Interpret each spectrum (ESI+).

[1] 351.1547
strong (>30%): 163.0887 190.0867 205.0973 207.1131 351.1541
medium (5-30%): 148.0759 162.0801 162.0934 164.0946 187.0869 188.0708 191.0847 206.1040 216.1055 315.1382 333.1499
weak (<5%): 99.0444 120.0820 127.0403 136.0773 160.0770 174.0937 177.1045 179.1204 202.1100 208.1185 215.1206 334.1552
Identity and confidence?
Losses from the precursor: C6H10O4 to 205.0973, C8H13NO5 to 148.0759. Retention time: 2.7 min.

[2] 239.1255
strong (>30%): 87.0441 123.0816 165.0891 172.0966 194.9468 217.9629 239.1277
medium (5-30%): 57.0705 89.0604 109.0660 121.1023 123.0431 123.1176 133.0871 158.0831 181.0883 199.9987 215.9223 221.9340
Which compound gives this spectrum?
Tentative composition C11H20NaO4+. This spectrum alone may not be enough to confirm it. Retention time: 2.7 min.

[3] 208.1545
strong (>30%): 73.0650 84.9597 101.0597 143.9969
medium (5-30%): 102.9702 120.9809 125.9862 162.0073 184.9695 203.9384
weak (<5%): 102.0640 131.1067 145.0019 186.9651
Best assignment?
Assigned ions: 101.0597 C5H9O2+, 73.0650 C4H9O+. C9H22NO4+; most likely C9H18O4 as [M+NH4]+. No structure assigned. Much of the strong signal is not assigned to this ion. Retention time: 2.7 min.

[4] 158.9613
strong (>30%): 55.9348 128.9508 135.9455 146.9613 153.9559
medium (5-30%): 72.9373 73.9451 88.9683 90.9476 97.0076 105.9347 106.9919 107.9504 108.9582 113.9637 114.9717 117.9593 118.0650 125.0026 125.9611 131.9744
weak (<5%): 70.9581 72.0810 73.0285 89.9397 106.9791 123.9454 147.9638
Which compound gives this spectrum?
Reads as inorganic or metal-containing ion. Retention time: 2.7 min.

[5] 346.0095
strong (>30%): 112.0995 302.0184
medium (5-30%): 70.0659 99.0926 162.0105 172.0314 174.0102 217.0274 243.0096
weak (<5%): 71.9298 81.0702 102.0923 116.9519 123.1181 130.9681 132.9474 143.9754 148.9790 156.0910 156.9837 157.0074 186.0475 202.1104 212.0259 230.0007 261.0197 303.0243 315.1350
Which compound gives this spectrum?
Losses from the precursor: CO2 to 302.0184. Fragments with one fitting formula: 99.0926 C5H11N2+, 70.0659 C4H8N+. Retention time: 2.7 min.

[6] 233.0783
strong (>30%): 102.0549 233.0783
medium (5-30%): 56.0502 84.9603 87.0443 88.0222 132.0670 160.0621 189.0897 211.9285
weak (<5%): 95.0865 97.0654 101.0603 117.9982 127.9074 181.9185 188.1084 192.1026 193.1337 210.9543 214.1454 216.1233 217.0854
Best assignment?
Composition C11H14NaO4+; not identified further. Another ion of the same compound would help confirm this. Retention time: 2.8 min.

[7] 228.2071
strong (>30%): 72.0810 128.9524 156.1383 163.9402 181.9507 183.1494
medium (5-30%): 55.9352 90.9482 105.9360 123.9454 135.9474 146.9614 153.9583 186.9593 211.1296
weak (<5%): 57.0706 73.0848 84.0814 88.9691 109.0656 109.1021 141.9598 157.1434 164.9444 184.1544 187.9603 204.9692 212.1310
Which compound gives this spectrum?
Tentative composition C12H26N3O+. This scan alone may not settle the call. Retention time: 2.8 min.

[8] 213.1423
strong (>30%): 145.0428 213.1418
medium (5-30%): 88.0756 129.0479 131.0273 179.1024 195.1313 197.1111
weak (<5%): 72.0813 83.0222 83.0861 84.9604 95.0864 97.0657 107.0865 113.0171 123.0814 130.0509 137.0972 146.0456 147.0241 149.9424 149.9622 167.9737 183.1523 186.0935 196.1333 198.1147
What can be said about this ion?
Losses from the precursor: H2O to 195.1313. Retention time: 2.8 min.

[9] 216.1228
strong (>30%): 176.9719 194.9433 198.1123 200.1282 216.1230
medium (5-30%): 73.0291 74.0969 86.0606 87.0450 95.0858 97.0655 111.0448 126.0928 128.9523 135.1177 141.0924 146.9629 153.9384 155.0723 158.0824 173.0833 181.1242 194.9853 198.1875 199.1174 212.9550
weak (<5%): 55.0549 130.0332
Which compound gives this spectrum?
Tentative composition C10H18NO4+. This scan alone may not settle the call. Retention time: 2.8 min.

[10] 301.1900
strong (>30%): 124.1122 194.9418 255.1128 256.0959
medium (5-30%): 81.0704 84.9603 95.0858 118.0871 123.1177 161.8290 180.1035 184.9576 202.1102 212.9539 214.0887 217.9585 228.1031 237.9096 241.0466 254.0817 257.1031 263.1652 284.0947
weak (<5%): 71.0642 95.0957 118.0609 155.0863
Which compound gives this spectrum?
Fragments with one fitting formula: 124.1122 C8H14N+, 123.1177 C9H15+, 118.0871 C5H12NO2+, 95.0858 C7H11+, 81.0704 C6H9+. Retention time: 2.8 min.

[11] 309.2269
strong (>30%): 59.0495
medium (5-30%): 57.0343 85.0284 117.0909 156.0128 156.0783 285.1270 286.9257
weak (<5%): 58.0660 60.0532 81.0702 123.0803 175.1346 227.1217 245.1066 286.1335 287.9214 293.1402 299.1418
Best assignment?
[M+H]+ of C15H32O6; best candidate, uncertain: PPG (5), CC(O)COC(C)COC(C)COC(C)COC(C)CO. Class: Organooxygen compounds. Retention time: 2.8 min.
Candidates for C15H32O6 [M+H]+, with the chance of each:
- PPG (5), CC(O)COC(C)COC(C)COC(C)COC(C)CO (58%)
- CC(O)COCC(C)OC(C)COCC(C)OC(C)CO (3%)
- other (39%)

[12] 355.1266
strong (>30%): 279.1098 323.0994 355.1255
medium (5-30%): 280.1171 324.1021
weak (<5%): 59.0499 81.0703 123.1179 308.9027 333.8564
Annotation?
Main product ions: 323.0994 C16H16N2NaO4+, 279.1098 C15H16N2NaO2+. C17H20N2NaO5+; most likely C17H20N2O5 as [M+Na]+. No structure assigned. Retention time: 2.9 min.

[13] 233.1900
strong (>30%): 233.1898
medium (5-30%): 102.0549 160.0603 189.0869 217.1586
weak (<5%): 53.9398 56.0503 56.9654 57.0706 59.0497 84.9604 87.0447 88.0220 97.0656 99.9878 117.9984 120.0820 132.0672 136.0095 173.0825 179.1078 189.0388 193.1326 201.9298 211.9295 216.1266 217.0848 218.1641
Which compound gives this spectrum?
Tentative composition C16H25O+. This spectrum alone may not be enough to confirm it. Retention time: 2.9 min.

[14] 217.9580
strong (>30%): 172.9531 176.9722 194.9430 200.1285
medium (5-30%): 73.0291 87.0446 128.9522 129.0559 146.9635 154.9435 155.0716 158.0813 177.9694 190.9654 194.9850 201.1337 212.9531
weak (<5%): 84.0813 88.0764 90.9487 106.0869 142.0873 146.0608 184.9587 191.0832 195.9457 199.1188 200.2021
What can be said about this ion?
Reads as inorganic or metal-containing ion. Retention time: 2.9 min.

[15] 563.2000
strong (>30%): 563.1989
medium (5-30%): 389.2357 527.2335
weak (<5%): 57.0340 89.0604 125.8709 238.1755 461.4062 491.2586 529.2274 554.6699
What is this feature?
Fragments with one fitting formula: 89.0604 C4H9O2+, 57.0340 C3H5O+. Retention time: 2.9 min.

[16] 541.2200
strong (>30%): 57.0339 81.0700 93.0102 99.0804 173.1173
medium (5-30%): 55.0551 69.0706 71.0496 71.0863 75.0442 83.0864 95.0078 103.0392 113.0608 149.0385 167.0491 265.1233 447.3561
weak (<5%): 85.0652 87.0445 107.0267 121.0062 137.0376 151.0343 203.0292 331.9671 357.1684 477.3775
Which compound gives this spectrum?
Tentative formulas, best first: C26H38O10P+, score 0.16. Fragments with one fitting formula: 103.0392 C4H7O3+, 83.0864 C6H11+, 81.0700 C6H9+, 75.0442 C3H7O2+, 71.0863 C5H11+, 69.0706 C5H9+, 57.0339 C3H5O+, 55.0551 C4H7+. Retention time: 2.9 min.

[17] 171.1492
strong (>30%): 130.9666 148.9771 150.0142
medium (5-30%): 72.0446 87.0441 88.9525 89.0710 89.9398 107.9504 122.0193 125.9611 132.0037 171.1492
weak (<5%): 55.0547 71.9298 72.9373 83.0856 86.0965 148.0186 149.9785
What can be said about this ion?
Fragments: 89.0710 C3H9N2O+, 83.0856 C6H11+, 72.0446 C3H6NO+. Tentative composition C9H19N2O+. Much of the strong signal is not assigned to this ion. Retention time: 2.9 min.

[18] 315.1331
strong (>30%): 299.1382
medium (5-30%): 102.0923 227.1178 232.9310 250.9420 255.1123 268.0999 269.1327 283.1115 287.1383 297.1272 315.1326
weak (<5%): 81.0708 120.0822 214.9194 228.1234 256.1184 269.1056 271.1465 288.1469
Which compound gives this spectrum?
Tentative composition C17H19N2O4+. This scan alone may not settle the call. Retention time: 2.9 min.

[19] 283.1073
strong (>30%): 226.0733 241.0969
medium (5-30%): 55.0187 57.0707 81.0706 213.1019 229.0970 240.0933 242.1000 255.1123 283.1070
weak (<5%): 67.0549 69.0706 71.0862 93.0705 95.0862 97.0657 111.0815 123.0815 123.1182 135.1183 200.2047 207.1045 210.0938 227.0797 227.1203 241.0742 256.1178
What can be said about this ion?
Tentative composition C16H15N2O3+. Another ion of the same compound would help confirm this. Retention time: 2.9 min.

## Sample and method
Organism or sample type: Homo sapiens
Mass spectrometer: Q Exactive
Preparation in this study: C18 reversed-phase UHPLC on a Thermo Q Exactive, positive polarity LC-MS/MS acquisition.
Method: C18 RP-UHPLC, positive mode, Q Exactive
Material: blood plasma
Project: ONR HumanStudy
Keywords: Sleep
Accession: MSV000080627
